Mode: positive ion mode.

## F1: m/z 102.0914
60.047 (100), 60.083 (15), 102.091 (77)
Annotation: Ion formula probably C5H12NO+. Retention time: 7 s.

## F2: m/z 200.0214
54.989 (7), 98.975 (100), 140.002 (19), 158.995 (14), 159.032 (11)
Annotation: Likely calcium adduct ion: CaC6H10NO4+. Retention time: 8 s.

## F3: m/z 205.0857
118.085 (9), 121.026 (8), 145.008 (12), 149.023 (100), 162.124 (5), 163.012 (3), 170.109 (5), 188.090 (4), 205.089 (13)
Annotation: Likely Monobutyl phthalate, CCCCOC(=O)c1ccccc1C(=O)O (C12H14O4, [M+H-H2O]+). Likely class: Benzene and substituted derivatives. This scan alone may not settle the call. Retention time: 8 s.
Candidates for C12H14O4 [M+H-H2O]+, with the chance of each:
Monobutyl phthalate, CCCCOC(=O)c1ccccc1C(=O)O, p=0.76
other, p=0.24
Assigned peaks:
149.023 = C8H5O3+ from *C(=O)c1ccccc1C(=O)O

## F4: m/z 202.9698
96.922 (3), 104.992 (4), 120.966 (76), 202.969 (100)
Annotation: Likely salt cluster ion: C2H6O6PNa2+. Retention time: 23 s.

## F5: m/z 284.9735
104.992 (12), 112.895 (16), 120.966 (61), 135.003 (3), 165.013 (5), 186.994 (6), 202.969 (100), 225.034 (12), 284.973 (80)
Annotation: Reads as inorganic or metal-containing ion. Retention time: 23 s.

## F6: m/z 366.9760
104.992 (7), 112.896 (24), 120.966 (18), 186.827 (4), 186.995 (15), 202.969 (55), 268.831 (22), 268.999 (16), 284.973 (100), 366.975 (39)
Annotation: Reads as inorganic or metal-containing ion. Retention time: 24 s.

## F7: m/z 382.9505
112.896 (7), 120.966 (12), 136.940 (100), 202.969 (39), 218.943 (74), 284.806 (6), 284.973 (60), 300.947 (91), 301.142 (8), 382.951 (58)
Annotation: Reads as inorganic or metal-containing ion. Retention time: 24 s.

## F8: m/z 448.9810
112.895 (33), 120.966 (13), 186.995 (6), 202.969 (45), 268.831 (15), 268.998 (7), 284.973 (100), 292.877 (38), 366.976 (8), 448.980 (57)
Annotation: Reads as inorganic or metal-containing ion. Retention time: 24 s.

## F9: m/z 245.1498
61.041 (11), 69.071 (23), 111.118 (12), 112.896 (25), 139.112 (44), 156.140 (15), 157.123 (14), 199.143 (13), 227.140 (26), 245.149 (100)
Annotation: Composition C11H21N2O4+; not identified further. This scan alone may not settle the call. Retention time: 25 s.

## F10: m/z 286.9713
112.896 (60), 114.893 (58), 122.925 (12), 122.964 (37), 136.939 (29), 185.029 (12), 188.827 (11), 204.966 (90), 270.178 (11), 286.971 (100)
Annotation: Reads as inorganic or metal-containing ion. Retention time: 25 s.

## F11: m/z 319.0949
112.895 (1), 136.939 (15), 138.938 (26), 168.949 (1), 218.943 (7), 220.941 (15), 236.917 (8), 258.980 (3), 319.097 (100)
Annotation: Composition C15H20KO5+; not identified further. This ion alone may not settle the call. Retention time: 26 s.

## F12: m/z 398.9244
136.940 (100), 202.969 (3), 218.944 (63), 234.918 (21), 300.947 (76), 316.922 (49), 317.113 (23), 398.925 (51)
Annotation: Reads as inorganic or metal-containing ion. Retention time: 26 s.

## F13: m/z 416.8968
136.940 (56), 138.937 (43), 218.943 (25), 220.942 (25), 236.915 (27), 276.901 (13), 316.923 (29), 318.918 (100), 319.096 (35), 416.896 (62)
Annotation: Reads as inorganic or metal-containing ion. Retention time: 26 s.

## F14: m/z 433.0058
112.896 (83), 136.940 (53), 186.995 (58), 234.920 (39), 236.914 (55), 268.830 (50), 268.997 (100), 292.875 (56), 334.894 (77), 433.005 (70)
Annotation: Reads as inorganic or metal-containing ion. Retention time: 26 s.

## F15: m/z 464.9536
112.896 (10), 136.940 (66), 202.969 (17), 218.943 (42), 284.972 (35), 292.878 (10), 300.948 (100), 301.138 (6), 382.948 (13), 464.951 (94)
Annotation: Reads as inorganic or metal-containing ion. Retention time: 26 s.

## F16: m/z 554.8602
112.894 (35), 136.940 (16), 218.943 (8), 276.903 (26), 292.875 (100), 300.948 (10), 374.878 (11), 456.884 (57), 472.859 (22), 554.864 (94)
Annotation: Reads as inorganic or metal-containing ion. Retention time: 26 s.

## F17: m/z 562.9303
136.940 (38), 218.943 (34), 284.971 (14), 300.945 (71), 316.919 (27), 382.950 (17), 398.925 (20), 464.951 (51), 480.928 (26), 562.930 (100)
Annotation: Reads as inorganic or metal-containing ion. Retention time: 26 s.

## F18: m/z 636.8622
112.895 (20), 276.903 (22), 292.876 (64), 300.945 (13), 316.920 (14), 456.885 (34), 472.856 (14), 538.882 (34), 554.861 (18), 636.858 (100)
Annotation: Reads as inorganic or metal-containing ion. Retention time: 27 s.

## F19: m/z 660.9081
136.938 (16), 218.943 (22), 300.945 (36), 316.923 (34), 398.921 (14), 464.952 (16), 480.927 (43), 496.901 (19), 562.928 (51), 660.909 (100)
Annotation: Reads as inorganic or metal-containing ion. Retention time: 27 s.

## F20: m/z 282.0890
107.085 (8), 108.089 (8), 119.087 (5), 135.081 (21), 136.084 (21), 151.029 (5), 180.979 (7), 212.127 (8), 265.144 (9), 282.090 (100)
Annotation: Composition C15H17KNO2+; not identified further. This ion alone may not settle the call. Retention time: 28 s.

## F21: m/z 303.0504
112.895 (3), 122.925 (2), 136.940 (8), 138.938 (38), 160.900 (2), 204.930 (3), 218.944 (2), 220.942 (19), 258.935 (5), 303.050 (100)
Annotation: Reads as inorganic or metal-containing ion. Retention time: 28 s.

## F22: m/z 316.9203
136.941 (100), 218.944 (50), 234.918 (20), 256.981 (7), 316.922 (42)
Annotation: Likely salt cluster ion: C4H9O8PNaK2+. Retention time: 28 s.

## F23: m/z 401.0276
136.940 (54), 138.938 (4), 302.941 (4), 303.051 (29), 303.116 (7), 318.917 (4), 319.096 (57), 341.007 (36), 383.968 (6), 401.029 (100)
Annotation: Mass differences fit C2H4O2 to 341.007, H3PO4 to 303.051. No formula scored well. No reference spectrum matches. Retention time: 29 s.

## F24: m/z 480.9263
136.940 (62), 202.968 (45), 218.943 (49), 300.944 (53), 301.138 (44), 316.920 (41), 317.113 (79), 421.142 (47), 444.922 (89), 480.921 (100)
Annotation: Reads as inorganic or metal-containing ion. This scan alone may not settle the call. Retention time: 29 s.

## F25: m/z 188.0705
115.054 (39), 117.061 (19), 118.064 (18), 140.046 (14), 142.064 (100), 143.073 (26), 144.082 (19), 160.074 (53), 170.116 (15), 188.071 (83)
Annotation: Ion formula probably C11H10NO2+. May be an in-source fragment. Retention time: 30 s.

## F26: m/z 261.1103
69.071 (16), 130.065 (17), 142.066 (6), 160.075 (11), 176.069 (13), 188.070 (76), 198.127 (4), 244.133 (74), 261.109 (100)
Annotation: Composition C13H18NaO4+; not identified further. This ion alone may not settle the call. Some main peaks are unassigned, so the spectrum may be mixed. Retention time: 30 s.

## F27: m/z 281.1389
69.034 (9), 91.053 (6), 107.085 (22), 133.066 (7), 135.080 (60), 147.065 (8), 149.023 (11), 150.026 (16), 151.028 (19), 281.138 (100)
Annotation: Ion C15H21O5+, likely [M+H]+ of C15H20O5; structure open. Retention time: 31 s.
Assigned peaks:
69.034 = C4H5O+
91.053 = C7H7+
107.085 = C8H11+
133.066 = C9H9O+
135.080 = C9H11O+
147.065 = C6H11O4+
149.023 = C8H5O3+
281.138 = C15H21O5+ precursor

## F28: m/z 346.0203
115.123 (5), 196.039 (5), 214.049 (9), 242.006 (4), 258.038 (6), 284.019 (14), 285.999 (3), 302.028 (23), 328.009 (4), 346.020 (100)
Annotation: Reads as metal adduct ion. Retention time: 31 s.

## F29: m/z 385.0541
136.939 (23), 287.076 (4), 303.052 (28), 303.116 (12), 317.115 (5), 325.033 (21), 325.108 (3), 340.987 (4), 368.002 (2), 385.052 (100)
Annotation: Mass differences fit C2H4O2 to 325.033, H3PO4 to 287.076. No formula scored well. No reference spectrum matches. Retention time: 31 s.

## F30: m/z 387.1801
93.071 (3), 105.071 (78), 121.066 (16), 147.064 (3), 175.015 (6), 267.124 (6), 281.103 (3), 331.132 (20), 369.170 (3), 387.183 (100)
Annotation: [M+H]+ of C22H26O6; best candidate, uncertain: Cc1ccc(C2OC3COC(c4ccc(C)cc4)OC3C(C(O)CO)O2)cc1. Retention time: 38 s.
Candidates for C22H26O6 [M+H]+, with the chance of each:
Cc1ccc(C2OC3COC(c4ccc(C)cc4)OC3C(C(O)CO)O2)cc1, p=0.51
Cc1ccc(C2OCC(C(O)C(O)C3COC(c4ccc(C)cc4)O3)O2)cc1, p=0.05
other, p=0.44
Assigned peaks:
105.071 = C8H9+
121.066 = C8H9O+
267.124 = C14H19O5+
387.183 = C22H27O6+ precursor

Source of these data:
Species: Mus musculus
Time: 16 weeks of age
Strain: C57BL/6
Material: plasma
Treatment: control diet
Data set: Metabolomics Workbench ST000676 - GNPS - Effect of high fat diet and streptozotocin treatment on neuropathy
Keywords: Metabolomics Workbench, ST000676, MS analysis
